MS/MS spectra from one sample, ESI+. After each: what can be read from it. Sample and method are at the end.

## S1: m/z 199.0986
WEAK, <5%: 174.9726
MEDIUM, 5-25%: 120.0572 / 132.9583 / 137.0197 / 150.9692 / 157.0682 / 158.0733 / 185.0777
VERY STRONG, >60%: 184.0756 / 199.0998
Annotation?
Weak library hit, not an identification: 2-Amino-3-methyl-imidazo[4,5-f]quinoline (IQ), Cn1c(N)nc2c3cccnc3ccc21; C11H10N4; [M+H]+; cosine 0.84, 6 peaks. Tentative formulas, best first: C11H11N4+ 0.70. If right, neutral C11H10N4, [M+H]+. Observed at 3.4 min.

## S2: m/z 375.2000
WEAK, <5%: 360.1972
MEDIUM, 5-25%: 155.0172 [C7H7O2S+] / 195.0849 [C11H15OS+] / 211.0786 [C11H15O2S+] / 319.1373 [C18H23O3S+ (loss of C4H8)] / 344.1775 / 359.1998
STRONG, 25-60%: 343.1731 [C21H27O2S+ (loss of CH4O)]
VERY STRONG, >60%: 358.1968 [C22H30O2S+•] / 375.1999 [precursor]
Identity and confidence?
Best ion formula, uncertain: C22H31O3S+. (p = 0.67). Observed at 4.6 min.
Ranked candidates for C22H30O3S [M+H]+: Cc1cc(S(=O)c2cc(C)c(O)c(C(C)(C)C)c2)cc(C(C)(C)C)c1O, p=24%; Cc1cc(O)c(C(C)(C)C)cc1S(=O)c1cc(C(C)(C)C)c(O)cc1C, p=23%; Cc1cc(O)cc(C(C)(C)C)c1S(=O)c1c(C)cc(O)cc1C(C)(C)C, p=4%; something else, p=49%

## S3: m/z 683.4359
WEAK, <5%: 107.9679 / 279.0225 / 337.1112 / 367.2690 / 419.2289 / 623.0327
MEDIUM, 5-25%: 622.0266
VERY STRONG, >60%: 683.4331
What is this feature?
The ion is C35H64NaO11+. This ion alone may not settle the call. Observed at 5.3 min.

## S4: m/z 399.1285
WEAK, <5%: 244.0912 / 280.0869 / 335.0669 / 349.0866 / 382.1018 [C17H17N3NaO6+ (loss of NH3)]
MEDIUM, 5-25%: 243.0890 / 279.0857 / 356.1242 [C16H19N3NaO5+ (loss of HNCO)] / 377.1458
VERY STRONG, >60%: 399.1284 [precursor]
What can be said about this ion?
[M+Na]+ of C17H20N4O6; best candidate, uncertain: Riboflavin, Cc1cc2nc3c(=O)[nH]c(=O)nc-3n(CC(O)C(O)C(O)CO)c2cc1C. Class: Pteridines and derivatives. (p = 0.61). Observed at 2.6 min.
Ranked candidates for C17H20N4O6 [M+Na]+: Riboflavin, Cc1cc2nc3c(=O)[nH]c(=O)nc-3n(CC(O)C(O)C(O)CO)c2cc1C, p=61%; Cc1cc2nc(-c3nnco3)c(=O)n(CC(O)C(O)C(O)CO)c2cc1C, p=13%; Cc1cc(CC(O)C(O)C(O)CO)c2nc3[nH]c(=O)[nH]c(=O)c3nc2c1C, p=9%; Cc1cc2nc3c(=O)[nH]c(=O)[nH]c3nc2cc1CCC(O)C(O)C(O)CO, p=4%; something else, p=13%

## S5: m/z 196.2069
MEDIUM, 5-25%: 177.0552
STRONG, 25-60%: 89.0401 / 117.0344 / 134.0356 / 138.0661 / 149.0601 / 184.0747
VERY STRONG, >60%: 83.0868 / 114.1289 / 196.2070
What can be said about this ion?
Low-mass fragments fit 114.1289 C7H16N+, 83.0868 C6H11+. Observed at 3.0 min.

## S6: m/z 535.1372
WEAK, <5%: 258.0858 / 278.0514 / 281.0688 / 281.1383 / 297.0751
MEDIUM, 5-25%: 277.0486 [C15H10NaO4+] / 280.0669
VERY STRONG, >60%: 279.0639 [C15H12NaO4+]
Identity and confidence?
[2M+Na]+ of C15H12O4, probably Dihydrodaidzein, O=C1c2ccc(O)cc2OCC1c1ccc(O)cc1. Class: Isoflavonoids. This ion alone may not settle the call. (p = 0.79). Observed at 3.3 min.

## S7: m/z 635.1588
WEAK, <5%: 328.0518 / 332.1044
MEDIUM, 5-25%: 310.0441 / 327.0487 [C15H12NaO7+] / 489.1104
STRONG, 25-60%: 309.0381 [C15H10NaO6+] / 331.1015 [C12H20NaO9+] / 617.1481 [C27H30NaO15+ (loss of H2O)] / 618.1518
VERY STRONG, >60%: 635.1580 [precursor]
Annotation?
C27H32NaO16+; most likely C27H32O16 as [M+Na]+. No structure assigned. (p = 0.87). Observed at 2.5 min.

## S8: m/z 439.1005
MEDIUM, 5-25%: 199.0977 [C10H15O4+] / 241.0408 / 278.0487 / 387.9236 / 391.9415 / 405.9227 / 414.9626 / 439.0972
STRONG, 25-60%: 437.2354
VERY STRONG, >60%: 277.0480 [C15H10NaO4+]
Best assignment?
C21H20NaO9+; most likely C21H20O9 as [M+Na]+. No structure assigned. (p = 0.85). Observed at 2.7 min.
Ranked candidates for C21H20O9 [M+Na]+: Daidzin, O=c1c(-c2ccc(O)cc2)coc2cc(OC3OC(CO)C(O)C(O)C3O)ccc12, p=10%; Cc1cc(O)c2c(c1)C(=O)c1cccc(OC3OC(CO)C(O)C(O)C3O)c1C2=O, p=4%; O=c1cc(-c2ccccc2)oc2cc(OC3OC(CO)C(O)C(O)C3O)cc(O)c12, p=4%; something else, p=82%

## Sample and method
MS platform: impact HD
This injection: run type: standard; material: mixture of 33 dietary reference standards
Title: Mixture of 33 substrates commonly found in diet - Stability test
